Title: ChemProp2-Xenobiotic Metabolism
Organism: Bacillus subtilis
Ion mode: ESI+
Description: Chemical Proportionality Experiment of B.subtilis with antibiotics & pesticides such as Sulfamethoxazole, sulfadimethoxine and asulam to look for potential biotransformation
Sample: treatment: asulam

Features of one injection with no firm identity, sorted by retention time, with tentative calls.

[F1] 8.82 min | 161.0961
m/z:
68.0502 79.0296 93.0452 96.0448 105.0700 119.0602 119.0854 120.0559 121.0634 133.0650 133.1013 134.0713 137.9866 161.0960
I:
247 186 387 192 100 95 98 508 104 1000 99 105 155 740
Ion formula probably C11H13O+.

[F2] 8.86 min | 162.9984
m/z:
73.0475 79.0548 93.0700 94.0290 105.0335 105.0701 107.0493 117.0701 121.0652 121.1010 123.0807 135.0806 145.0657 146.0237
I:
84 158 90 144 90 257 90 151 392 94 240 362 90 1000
Likely inorganic or metal-containing ion. This scan alone may not settle the call.

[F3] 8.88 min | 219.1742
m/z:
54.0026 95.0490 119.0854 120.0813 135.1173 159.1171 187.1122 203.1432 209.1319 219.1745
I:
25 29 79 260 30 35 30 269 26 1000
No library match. No confident formula. Low-mass fragments fit 159.1171 C12H15+, 135.1173 C10H15+, 119.0854 C9H11+, 95.0490 C6H7O+.

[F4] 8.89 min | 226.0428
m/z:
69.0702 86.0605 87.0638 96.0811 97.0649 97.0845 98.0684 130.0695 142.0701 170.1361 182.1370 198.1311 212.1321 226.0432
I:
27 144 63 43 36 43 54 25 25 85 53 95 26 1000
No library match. No confident formula.

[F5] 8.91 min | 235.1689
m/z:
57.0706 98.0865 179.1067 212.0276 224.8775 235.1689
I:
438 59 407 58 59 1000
C15H23O2+; most likely C15H22O2 as [M+H]+. No structure assigned.
Candidates for C15H22O2 [M+H]+, with the chance of each: 3,5-Ditert-butyl-4-hydroxybenzaldehyde, CC(C)(C)c1cc(C=O)cc(C(C)(C)C)c1O 36%; other 64%
Fragment ions: 57.0706 = C4H9+; 179.1067 = C11H15O2+ (loss of C4H8); 235.1689 = precursor

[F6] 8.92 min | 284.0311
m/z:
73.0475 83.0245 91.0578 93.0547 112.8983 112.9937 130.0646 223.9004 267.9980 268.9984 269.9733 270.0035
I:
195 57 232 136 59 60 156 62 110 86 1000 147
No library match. No confident formula. Low-mass fragments fit 83.0245 C3H3N2O+.

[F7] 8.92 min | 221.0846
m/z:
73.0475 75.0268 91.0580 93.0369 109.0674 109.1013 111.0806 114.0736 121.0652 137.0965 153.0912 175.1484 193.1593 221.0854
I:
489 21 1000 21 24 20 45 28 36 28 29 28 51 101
Likely metal adduct ion. This scan alone may not settle the call.

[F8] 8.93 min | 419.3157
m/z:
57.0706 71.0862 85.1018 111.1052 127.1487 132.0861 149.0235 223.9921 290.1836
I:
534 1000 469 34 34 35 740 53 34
C26H43O4+; most likely C26H42O4 as [M+H]+. No structure assigned.
Candidates for C26H42O4 [M+H]+, with the chance of each: Diisononyl phthalate, CC(C)CCCCCCOC(=O)c1ccccc1C(=O)OCCCCCCC(C)C 30%; Bis(3,5,5-trimethylhexyl) phthalate, CC(CCOC(=O)c1ccccc1C(=O)OCCC(C)CC(C)(C)C)CC(C)(C)C 5%; bis(2,4-dimethylheptyl) benzene-1,2-dicarboxylate, CCCC(C)CC(C)COC(=O)c1ccccc1C(=O)OCC(C)CC(C)CCC 3%; other 62%
Fragment ions: 57.0706 = C4H9+; 71.0862 = C5H11+; 85.1018 = C6H13+; 149.0235 = C8H5O3+

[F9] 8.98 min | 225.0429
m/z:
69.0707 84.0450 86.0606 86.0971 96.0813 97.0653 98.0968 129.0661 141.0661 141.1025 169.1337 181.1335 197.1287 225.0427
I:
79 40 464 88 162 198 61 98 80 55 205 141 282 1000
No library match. No confident formula. Low-mass fragments fit 97.0653 C6H9O+, 86.0606 C4H8NO+, 84.0450 C4H6NO+.
